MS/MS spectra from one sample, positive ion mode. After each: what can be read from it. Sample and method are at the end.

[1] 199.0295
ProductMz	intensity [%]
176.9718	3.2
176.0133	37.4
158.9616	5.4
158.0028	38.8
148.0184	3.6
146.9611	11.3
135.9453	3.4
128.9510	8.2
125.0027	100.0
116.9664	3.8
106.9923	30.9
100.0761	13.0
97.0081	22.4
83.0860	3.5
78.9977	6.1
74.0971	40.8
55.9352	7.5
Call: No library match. No formula scored well. Retention time: 4.9 min.

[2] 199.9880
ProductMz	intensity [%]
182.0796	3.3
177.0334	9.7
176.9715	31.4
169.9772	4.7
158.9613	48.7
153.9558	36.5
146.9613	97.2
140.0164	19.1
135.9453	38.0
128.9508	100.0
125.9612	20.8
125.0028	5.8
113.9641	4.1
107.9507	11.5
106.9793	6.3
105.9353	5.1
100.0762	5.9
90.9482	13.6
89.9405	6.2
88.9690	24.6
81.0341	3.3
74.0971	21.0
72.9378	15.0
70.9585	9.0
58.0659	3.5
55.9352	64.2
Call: Reads as inorganic or metal-containing ion. (p = 0.80). Retention time: 4.8 min.

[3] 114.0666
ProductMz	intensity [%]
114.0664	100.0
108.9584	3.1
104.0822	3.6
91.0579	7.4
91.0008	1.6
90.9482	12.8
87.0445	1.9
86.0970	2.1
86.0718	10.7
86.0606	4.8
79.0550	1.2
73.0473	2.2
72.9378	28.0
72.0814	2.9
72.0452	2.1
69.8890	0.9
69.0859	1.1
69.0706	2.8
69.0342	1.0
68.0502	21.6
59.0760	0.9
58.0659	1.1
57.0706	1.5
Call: Tentative composition C4H8N3O+. Retention time: 4.8 min.

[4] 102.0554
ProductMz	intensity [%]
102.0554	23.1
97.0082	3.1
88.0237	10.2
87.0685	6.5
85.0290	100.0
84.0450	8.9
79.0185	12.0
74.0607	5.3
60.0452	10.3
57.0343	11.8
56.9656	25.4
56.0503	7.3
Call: C4H8NO2+; most likely C4H7NO2 as [M+H]+. No structure assigned. (p = 0.75). Retention time: 5.0 min.
Possible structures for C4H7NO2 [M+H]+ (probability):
- Acetoacetamide, CC(=O)CC(N)=O, p=27%
- none of these, p=73%

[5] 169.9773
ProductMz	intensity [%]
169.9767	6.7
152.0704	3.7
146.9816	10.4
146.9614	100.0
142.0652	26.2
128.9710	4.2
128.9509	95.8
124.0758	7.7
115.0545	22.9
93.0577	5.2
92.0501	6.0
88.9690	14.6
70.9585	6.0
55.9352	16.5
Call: Reads as inorganic or metal-containing ion. (p = 0.80). Retention time: 5.0 min.

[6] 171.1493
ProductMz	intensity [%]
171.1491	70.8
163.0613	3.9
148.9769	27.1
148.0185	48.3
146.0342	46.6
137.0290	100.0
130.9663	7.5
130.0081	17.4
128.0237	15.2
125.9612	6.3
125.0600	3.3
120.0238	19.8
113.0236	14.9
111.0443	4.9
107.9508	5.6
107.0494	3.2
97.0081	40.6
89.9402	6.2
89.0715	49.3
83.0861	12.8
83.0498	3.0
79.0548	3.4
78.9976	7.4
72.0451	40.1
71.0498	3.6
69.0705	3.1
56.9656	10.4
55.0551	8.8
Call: Tentative composition C9H19N2O+. Much of the strong signal is not assigned to this ion. Retention time: 4.8 min.

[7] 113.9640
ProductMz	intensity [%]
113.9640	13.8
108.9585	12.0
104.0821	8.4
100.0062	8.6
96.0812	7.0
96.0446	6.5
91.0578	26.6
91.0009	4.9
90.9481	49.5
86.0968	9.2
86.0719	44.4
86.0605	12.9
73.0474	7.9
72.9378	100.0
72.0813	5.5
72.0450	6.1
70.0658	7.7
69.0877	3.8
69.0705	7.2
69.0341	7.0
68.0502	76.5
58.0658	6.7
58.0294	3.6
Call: Probably not a sample metabolite as such: iron adduct ion, FeC2H4NO+. (p = 0.97). Retention time: 4.9 min.

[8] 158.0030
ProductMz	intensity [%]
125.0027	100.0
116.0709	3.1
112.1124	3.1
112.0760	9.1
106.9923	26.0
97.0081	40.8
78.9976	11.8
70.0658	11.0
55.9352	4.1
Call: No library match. No formula scored well. Retention time: 4.9 min.

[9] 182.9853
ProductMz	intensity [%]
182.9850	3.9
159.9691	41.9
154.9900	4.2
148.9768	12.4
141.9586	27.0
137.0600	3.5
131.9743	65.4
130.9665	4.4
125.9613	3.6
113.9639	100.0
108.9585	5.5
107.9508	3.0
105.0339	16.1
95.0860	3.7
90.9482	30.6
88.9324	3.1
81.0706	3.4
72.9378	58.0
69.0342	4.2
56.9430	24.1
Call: Reads as inorganic or metal-containing ion. (p = 0.80). Retention time: 4.9 min.

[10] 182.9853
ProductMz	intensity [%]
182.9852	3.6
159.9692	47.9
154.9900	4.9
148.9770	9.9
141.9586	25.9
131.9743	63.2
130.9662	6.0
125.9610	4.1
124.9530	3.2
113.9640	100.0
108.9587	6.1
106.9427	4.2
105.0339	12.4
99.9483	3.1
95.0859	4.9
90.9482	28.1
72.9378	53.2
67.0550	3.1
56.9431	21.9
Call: Reads as inorganic or metal-containing ion. This scan alone may not settle the call. (p = 0.77). Retention time: 5.1 min.

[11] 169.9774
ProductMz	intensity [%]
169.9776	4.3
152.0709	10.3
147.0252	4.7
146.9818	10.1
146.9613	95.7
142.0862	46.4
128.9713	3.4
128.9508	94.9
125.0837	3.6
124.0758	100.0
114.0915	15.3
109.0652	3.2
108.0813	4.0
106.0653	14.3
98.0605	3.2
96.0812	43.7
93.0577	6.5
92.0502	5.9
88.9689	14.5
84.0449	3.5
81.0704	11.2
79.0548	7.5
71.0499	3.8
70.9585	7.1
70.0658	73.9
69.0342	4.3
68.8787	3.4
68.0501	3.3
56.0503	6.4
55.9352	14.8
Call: Probably not a sample metabolite as such: iron adduct ion, FeC4H6N2O2+. (p = 0.83). Retention time: 4.9 min.

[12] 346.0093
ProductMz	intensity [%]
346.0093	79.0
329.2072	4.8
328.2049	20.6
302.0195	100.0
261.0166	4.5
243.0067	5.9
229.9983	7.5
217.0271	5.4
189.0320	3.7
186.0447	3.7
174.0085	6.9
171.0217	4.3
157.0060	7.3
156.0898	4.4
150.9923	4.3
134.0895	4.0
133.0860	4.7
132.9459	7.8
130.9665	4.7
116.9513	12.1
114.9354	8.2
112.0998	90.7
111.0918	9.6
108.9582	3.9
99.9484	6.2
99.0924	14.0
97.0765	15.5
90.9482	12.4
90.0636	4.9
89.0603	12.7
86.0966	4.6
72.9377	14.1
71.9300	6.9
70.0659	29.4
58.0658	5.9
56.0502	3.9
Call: Probably not a sample metabolite as such: iron adduct ion, FeC10H14N2O8+. (p = 0.56). Retention time: 5.1 min.

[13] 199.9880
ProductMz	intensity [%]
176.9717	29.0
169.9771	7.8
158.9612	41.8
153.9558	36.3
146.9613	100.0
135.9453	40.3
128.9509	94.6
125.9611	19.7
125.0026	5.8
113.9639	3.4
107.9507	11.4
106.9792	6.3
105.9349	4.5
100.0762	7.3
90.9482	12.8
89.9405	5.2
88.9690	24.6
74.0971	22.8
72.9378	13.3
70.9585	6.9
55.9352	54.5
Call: Reads as inorganic or metal-containing ion. (p = 0.80). Retention time: 4.9 min.

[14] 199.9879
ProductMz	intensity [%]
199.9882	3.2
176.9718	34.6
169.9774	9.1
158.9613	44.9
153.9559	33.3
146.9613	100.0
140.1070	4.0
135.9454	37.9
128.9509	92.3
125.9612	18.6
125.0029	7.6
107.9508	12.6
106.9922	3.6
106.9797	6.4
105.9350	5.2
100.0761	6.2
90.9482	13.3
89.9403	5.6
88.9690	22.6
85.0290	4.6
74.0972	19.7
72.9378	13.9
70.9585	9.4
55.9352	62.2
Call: Reads as inorganic or metal-containing ion. (p = 0.80). Retention time: 5.0 min.

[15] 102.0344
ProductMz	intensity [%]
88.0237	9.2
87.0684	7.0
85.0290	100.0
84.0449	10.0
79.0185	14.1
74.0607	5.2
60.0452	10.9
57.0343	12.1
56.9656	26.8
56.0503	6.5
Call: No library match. No formula scored well. Retention time: 4.9 min.

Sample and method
Organism or sample type: Homo sapiens
Study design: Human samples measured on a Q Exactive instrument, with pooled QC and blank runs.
Run details: method: Q Exactive
Study: data grenoble-08-06-2020-blabla
MassIVE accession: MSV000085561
